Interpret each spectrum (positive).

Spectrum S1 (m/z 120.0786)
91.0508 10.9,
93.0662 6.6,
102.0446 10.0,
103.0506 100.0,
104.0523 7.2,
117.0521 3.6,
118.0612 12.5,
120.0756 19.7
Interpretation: Formula candidates: C6H11NNa+ (60% of fragment height). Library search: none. tR 0.5 min.

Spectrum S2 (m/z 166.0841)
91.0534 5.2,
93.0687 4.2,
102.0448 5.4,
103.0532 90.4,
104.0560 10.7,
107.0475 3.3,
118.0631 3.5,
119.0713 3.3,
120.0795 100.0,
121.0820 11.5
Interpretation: Mass differences fit CH2O2 to 120.0795. By mass alone: 120.0795 C8H10N+, 103.0532 C8H7+, 91.0534 C7H7+. Possible markers: 120.0795 (phenylalanine immonium). Formula: undetermined. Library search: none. tR 0.6 min.

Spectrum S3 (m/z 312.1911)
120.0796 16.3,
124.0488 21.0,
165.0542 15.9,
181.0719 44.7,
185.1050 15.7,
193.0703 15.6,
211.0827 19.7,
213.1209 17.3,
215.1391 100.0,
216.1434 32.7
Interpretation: By mass alone: 120.0796 C8H10N+. Possible markers: 120.0796 (phenylalanine immonium). Formula: undetermined. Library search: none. tR 0.7 min.

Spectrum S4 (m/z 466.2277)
120.0806 100.0 <C8H10N+>,
130.0496 45.2 <C5H8NO3+>,
147.0762 55.7 <C5H11N2O3+>,
159.0781 22.1 <C9H9N3+•>,
170.0457 31.4,
191.1161 71.2 <C11H15N2O+>,
192.1196 29.5,
219.1128 34.5 <C12H15N2O2+>,
232.1107 19.0 <C17H14N+>,
248.1228 56.6 <C9H18N3O5+>
Interpretation: Ion C21H32N5O7+, likely [M+H]+ of C21H31N5O7; structure open. This scan alone may not settle the call. Confidence 0.79. tR 0.9 min.
Candidates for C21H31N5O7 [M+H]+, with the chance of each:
- CC(N)C(=O)NC(Cc1ccccc1)C(=O)NC(C(=O)NC(CCC(N)=O)C(=O)O)C(C)O (in silico), p=0.08
- CC(NC(=O)C(N)Cc1ccccc1)C(=O)NC(C(=O)NC(CCC(N)=O)C(=O)O)C(C)O (in silico), p=0.03
- other, p=0.89

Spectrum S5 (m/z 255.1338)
105.0701 8.3 <C8H9+ (C4H10N2O4 lost)>,
106.0646 8.9 <C7H8N+ (C5H11NO4 lost)>,
120.0797 14.7 <C8H10N+ (C4H9NO4 lost)>,
132.0787 10.6,
133.0902 12.7,
146.0946 14.2,
148.1115 100.0 <C10H14N+ (C2H5NO4 lost)>,
149.1127 10.3,
163.1213 10.6 <C10H15N2+ (C2H4O4 lost)>,
175.1224 25.6 <C11H15N2+ (CH4O4 lost)>
Interpretation: Ion C12H19N2O4+, likely [M+H]+ of C12H18N2O4; structure open. Confidence 0.86. tR 0.9 min.
Candidates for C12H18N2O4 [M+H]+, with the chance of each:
- pyrraline, NC(CCCCn1c(C=O)ccc1CO)C(=O)O, p=0.30
- other, p=0.70

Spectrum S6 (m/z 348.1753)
126.0546 100.0 <C6H8NO2+>,
129.0621 39.6,
132.1005 45.4 <C6H14NO2+>,
144.0636 38.3,
171.0757 56.6 <C7H11N2O3+ (C7H15NO4 lost)>,
173.1299 37.4,
183.1131 59.1 <C9H15N2O2+ (C5H11NO5 lost)>,
189.0850 99.3 <C7H13N2O4+ (C7H13NO3 lost)>,
201.1215 60.0 <C9H17N2O3+ (C5H9NO4 lost)>,
219.1337 40.9 <C9H19N2O4+ (C5H7NO3 lost)>
Interpretation: Ion C14H26N3O7+, likely [M+H]+ of C14H25N3O7; structure open. Confidence 0.75. tR 0.9 min.

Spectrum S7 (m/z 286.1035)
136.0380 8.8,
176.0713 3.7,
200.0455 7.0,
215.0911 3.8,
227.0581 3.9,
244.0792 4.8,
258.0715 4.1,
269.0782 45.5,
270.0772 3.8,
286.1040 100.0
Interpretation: Formula candidates: C9H21NO7P+ (49% of fragment height). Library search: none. tR 1.6 min.

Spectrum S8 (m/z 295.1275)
103.0532 19.2 <C8H7+ (C6H12N2O5 lost)>,
107.0503 21.3,
120.0793 100.0 <C8H10N+ (C6H9NO5 lost)>,
136.0756 22.8 <C8H10NO+ (C6H9NO4 lost)>,
144.0820 10.8,
166.0847 13.2 <C9H12NO2+ (C5H7NO3 lost)>,
182.9750 10.7,
208.9878 12.3,
211.9748 11.0,
239.0198 12.5
Interpretation: Ion C14H19N2O5+, likely [M+H]+ of C14H18N2O5; structure open. Likely class: Carboxylic acids and derivatives. Confidence 0.84. tR 1.9 min.
Candidates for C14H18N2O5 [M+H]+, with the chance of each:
- Glutamylphenylalanine, NC(CCC(=O)NC(Cc1ccccc1)C(=O)O)C(=O)O, p=0.38
- Gaburedin A, O=C(O)CCCNC(=O)NC(Cc1ccccc1)C(=O)O, p=0.04
- other, p=0.58

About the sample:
Sample origin: Homo sapiens
Mass spectrometer: maXis
Preparation in this study: C18 reversed-phase LC-MS/MS, positive polarity, maXis instrument.
Material: stool
Method: C18 LC-MS/MS, positive mode, maXis
Clinical group: inflammatory bowel disease
Title: IBD Biobank Stool Samples - C18-LC-MS/MS Positive Polarity
Keywords: Human, IBD, Stool
